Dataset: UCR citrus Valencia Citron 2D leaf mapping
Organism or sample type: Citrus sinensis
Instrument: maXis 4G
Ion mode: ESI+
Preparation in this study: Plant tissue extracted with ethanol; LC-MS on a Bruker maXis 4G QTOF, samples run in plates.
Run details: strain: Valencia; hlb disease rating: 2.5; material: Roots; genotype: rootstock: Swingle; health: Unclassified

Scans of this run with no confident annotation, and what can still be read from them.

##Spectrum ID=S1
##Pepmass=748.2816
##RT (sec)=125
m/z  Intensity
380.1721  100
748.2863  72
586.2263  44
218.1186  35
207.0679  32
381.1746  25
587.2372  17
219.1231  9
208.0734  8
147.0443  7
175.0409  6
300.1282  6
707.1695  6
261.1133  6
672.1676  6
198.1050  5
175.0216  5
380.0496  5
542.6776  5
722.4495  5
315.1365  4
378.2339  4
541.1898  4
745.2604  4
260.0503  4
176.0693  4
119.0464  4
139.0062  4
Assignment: Ranked ion formulas (unconfirmed): C36H46NO16+ (81% of fragment height). Precursor loses C6H10O5 to 586.2263.

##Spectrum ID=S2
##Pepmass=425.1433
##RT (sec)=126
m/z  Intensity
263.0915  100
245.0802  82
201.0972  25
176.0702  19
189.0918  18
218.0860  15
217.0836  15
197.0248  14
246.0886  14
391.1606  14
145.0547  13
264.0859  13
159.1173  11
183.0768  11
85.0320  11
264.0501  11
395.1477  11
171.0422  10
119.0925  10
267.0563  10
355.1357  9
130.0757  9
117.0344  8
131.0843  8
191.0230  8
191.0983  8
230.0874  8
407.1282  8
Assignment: Precursor loses C6H12O6 to 245.0802. Fragments with one fitting formula: 159.1173 C12H15+.

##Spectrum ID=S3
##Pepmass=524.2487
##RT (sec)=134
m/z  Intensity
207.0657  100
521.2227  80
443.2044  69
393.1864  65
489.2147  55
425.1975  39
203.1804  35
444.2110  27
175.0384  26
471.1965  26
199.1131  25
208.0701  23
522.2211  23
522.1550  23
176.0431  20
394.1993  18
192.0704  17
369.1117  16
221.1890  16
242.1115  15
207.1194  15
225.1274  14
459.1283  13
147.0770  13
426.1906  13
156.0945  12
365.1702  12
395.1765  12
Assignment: Best ion formula, uncertain: C26H38NO10+. Another ion of the same compound would help confirm this.
